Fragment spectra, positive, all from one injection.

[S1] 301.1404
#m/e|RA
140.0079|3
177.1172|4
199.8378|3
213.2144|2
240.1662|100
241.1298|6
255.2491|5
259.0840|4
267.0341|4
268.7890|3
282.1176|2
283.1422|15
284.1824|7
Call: Composition C16H22NaO4+; not identified further. Another ion of the same compound would help confirm this. Elutes at 10.1 min.

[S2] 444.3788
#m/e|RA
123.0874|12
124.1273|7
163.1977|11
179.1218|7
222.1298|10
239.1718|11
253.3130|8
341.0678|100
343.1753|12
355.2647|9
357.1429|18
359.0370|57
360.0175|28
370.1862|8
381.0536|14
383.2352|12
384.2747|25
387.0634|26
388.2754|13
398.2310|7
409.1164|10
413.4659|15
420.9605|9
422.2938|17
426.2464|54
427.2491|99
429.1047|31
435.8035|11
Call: Reads as siloxane background ion. This scan alone may not settle the call. Estimated probability 0.93. Elutes at 10.4 min.

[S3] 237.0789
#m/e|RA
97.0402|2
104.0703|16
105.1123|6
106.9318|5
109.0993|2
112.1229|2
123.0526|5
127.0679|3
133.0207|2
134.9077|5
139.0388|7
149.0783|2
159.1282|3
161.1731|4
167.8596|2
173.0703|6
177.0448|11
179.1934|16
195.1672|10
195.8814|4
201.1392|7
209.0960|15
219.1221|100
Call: No confident match or formula. Elutes at 10.2 min.

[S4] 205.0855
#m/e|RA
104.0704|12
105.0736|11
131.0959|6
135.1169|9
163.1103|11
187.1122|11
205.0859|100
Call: Best ion formula, uncertain: C12H13O3+. This scan alone may not settle the call. Elutes at 10.8 min.

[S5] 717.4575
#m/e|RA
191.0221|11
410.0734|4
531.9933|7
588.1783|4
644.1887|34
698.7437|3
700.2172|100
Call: Best ion formula, uncertain: C42H61N4O6+. This scan alone may not settle the call. Some main peaks are unassigned, so the spectrum may be mixed. Elutes at 10.4 min.

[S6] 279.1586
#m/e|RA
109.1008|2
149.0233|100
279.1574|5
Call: [M+H]+ of C16H22O4; a weak lead is Dibutyl phthalate, CCCCOC(=O)c1ccccc1C(=O)OCCCC or something close to it. Class: Benzene and substituted derivatives. Estimated probability 0.52. Elutes at 10.7 min.
Annotated peaks: 279.1574: precursor; 149.0233: C8H5O3+
Structure candidates for C16H22O4 [M+H]+, most likely first: Dibutyl phthalate, CCCCOC(=O)c1ccccc1C(=O)OCCCC: 52%; Diisobutyl phthalate, CC(C)COC(=O)c1ccccc1C(=O)OCC(C)C: 7%; MEHP, CCCCC(CC)COC(=O)c1ccccc1C(=O)O: 5%; none of these: 36%

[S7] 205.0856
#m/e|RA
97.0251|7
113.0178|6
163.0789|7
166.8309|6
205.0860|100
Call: Best ion formula, uncertain: C12H13O3+. This scan alone may not settle the call. Elutes at 10.3 min.

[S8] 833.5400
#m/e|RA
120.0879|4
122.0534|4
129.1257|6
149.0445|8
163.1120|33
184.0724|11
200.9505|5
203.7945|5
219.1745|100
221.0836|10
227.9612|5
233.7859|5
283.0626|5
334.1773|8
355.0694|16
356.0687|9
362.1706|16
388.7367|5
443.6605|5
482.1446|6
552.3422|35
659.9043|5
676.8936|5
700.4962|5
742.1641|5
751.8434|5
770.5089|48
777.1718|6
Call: Fragments with one fitting formula: 163.1120 C11H15O+, 149.0445 C5H9O5+. Elutes at 10.9 min.

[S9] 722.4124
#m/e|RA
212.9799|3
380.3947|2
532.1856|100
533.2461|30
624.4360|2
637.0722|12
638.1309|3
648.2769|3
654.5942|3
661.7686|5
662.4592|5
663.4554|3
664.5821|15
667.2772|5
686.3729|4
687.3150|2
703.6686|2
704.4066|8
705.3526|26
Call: Best ion formula, uncertain: C42H57N3NaO6+. This scan alone may not settle the call. Some main peaks are unassigned, so the spectrum may be mixed. Elutes at 10.7 min.

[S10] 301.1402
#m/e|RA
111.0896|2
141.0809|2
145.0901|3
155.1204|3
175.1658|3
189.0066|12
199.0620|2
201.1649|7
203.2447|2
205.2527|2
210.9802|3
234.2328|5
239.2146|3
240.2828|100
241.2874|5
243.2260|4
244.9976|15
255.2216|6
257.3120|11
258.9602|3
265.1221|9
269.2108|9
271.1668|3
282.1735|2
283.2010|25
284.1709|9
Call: Best ion formula, uncertain: C16H22NaO4+. This scan alone may not settle the call. Elutes at 10.8 min.

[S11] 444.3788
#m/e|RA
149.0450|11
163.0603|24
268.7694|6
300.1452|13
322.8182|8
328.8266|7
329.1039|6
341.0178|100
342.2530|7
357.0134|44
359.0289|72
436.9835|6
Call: Reads as siloxane background ion. Estimated probability 0.95. Elutes at 10.2 min.

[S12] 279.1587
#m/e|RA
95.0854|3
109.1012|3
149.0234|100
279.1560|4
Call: [M+H]+ of C16H22O4; a weak lead is Dibutyl phthalate, CCCCOC(=O)c1ccccc1C(=O)OCCCC or something close to it. Class: Benzene and substituted derivatives. Estimated probability 0.52. Elutes at 10.5 min.
Annotated peaks: 279.1560: precursor; 149.0234: C8H5O3+
Structure candidates for C16H22O4 [M+H]+, most likely first: Dibutyl phthalate, CCCCOC(=O)c1ccccc1C(=O)OCCCC: 52%; Diisobutyl phthalate, CC(C)COC(=O)c1ccccc1C(=O)OCC(C)C: 7%; MEHP, CCCCC(CC)COC(=O)c1ccccc1C(=O)O: 5%; none of these: 36%

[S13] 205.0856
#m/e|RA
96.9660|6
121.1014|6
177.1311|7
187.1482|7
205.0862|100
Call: Best ion formula, uncertain: C12H13O3+. This scan alone may not settle the call. Elutes at 10.5 min.

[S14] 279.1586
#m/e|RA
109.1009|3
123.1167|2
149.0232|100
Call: [M+H]+ of C16H22O4; a weak lead is Dibutyl phthalate, CCCCOC(=O)c1ccccc1C(=O)OCCCC or something close to it. Class: Benzene and substituted derivatives. Estimated probability 0.52. Elutes at 10.2 min.
Annotated peaks: 149.0232: C8H5O3+
Structure candidates for C16H22O4 [M+H]+, most likely first: Dibutyl phthalate, CCCCOC(=O)c1ccccc1C(=O)OCCCC: 52%; Diisobutyl phthalate, CC(C)COC(=O)c1ccccc1C(=O)OCC(C)C: 7%; MEHP, CCCCC(CC)COC(=O)c1ccccc1C(=O)O: 5%; none of these: 36%

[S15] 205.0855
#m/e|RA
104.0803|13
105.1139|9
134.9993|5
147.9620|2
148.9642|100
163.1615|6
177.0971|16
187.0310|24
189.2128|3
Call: Best ion formula, uncertain: C12H13O3+. This scan alone may not settle the call. Some main peaks are unassigned, so the spectrum may be mixed. Elutes at 10.7 min.

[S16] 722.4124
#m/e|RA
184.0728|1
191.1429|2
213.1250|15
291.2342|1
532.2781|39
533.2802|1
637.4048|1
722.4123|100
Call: Tentatively Antioxidant TH-1790, Cc1cc(C(C)(C)C)c(O)c(C)c1Cn1c(=O)n(Cc2c(C)cc(C(C)(C)C)c(O)c2C)c(=O)n(Cc2c(C)cc(C(C)(C)C)c(O)c2C)c1=O (C42H57N3O6, [M+Na]+). Estimated probability 0.57. Elutes at 10.7 min.
Annotated peaks: 722.4123: precursor; 532.2781: C29H39N3NaO5+; 213.1250: C13H18NaO+; 191.1429: C13H19O+
Structure candidates for C42H57N3O6 [M+Na]+, most likely first: Antioxidant TH-1790, Cc1cc(C(C)(C)C)c(O)c(C)c1Cn1c(=O)n(Cc2c(C)cc(C(C)(C)C)c(O)c2C)c(=O)n(Cc2c(C)cc(C(C)(C)C)c(O)c2C)c1=O: 57%; CCc1cc(Cn2c(=O)n(Cc3cc(CC)c(O)c(C(C)(C)C)c3)c(=O)n(Cc3cc(CC)c(O)c(C(C)(C)C)c3)c2=O)cc(C(C)(C)C)c1O: 4%; CC(C)c1cc(Cn2c(=O)n(Cc3cc(C(C)C)c(O)c(C(C)C)c3)c(=O)n(Cc3cc(C(C)C)c(O)c(C(C)C)c3)c2=O)cc(C(C)C)c1O: 4%; none of these: 35%

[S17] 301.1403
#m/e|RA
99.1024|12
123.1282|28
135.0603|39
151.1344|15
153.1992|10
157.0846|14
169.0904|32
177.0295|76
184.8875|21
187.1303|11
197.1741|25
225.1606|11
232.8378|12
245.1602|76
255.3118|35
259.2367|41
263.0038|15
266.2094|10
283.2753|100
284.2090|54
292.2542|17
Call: Composition C16H22NaO4+; not identified further. Another ion of the same compound would help confirm this. Elutes at 10.5 min.

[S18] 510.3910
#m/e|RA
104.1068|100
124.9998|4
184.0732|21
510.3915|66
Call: Likely the lipid LPC O-18:0 (C26H56NO6P, [M+H]+). Estimated probability 0.76. Elutes at 10.1 min.
Annotated peaks: 510.3915: precursor; 184.0732: C5H15NO4P+; 124.9998: C2H6O4P+; 104.1068: C5H14NO+

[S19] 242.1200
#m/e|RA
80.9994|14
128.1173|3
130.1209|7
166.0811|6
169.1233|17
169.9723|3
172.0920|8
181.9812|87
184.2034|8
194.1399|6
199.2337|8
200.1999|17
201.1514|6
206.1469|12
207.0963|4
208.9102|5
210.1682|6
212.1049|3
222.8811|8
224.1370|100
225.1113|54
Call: Best ion formula, uncertain: C12H20NO2S+. This scan alone may not settle the call. Some main peaks are unassigned, so the spectrum may be mixed. Elutes at 10.4 min.

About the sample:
Sample origin: Homo sapiens
MS platform: LTQ Velos ETD
Clinical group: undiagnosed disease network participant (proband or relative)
Material: blood plasma
Method: LC-MS/MS lipidomics, positive mode
Data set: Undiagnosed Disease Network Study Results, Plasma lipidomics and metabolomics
